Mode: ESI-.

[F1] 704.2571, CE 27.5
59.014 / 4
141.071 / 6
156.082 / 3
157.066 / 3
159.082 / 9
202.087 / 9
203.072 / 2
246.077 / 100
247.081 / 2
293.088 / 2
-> Candidate ion formulas, none certain: C34H42NO15- 0.58. Top candidate: [M-H]- of C34H43NO15. If C34H42NO15-: fragment formulas: 246.077 C13H12NO4-, 202.087 C12H12NO2-, 159.082 C11H11O-, 141.071 C11H9-, 59.014 C2H3O2-.

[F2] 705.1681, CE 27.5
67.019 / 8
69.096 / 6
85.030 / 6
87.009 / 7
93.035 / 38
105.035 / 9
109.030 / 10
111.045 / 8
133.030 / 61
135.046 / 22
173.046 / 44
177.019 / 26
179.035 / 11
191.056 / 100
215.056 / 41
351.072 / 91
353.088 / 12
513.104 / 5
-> [M-H]- of C32H34O18; a weak lead is O=C(C=Cc1cc(O)c2c(c1)C(c1ccc(O)c(O)c1)C(C(=O)OC1CC(O)(C(=O)O)CC(O)C1O)O2)OC1CC(O)(C(=O)O)CC(O)C1O or something close to it.
Peak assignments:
67.019: C4H3O-
85.030: C4H5O2-
87.009: C3H3O3-
93.035: C6H5O-
105.035: C7H5O-
109.030: C6H5O2-
111.045: C6H7O2-
133.030: C8H5O2-
135.046: C8H7O2-
173.046: C7H9O5-
177.019: C9H5O4-
179.035: C9H7O4-
191.056: C7H11O6-
215.056: C9H11O6-
351.072: C16H15O9-
353.088: C16H17O9-
513.104: C25H21O12-

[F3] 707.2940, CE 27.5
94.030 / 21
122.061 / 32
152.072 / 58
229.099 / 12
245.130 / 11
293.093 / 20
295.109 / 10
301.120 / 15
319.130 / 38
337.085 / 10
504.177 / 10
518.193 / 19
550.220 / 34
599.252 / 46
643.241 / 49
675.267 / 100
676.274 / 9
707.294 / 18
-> C36H43N4O11-; most likely C36H44N4O11 as [M-H]-. No structure assigned.
Peak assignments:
94.030: C5H4NO-
122.061: C7H8NO-
152.072: C8H10NO2-
229.099: C13H13N2O2-
245.130: C14H17N2O2-
293.093: C17H13N2O3-
295.109: C17H15N2O3-
301.120: C16H17N2O4-
319.130: C16H19N2O5-
504.177: C27H26N3O7-
518.193: C28H28N3O7-
550.220: C29H32N3O8-
643.241: C34H35N4O9-
675.267: C35H39N4O10-
707.294: precursor

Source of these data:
Species named by the depositors: Clematis chinensis
Mass spectrometer: Q Exactive
Study: Reference metabolome of Clematis chinensis, several tissues, redundant spectra removed
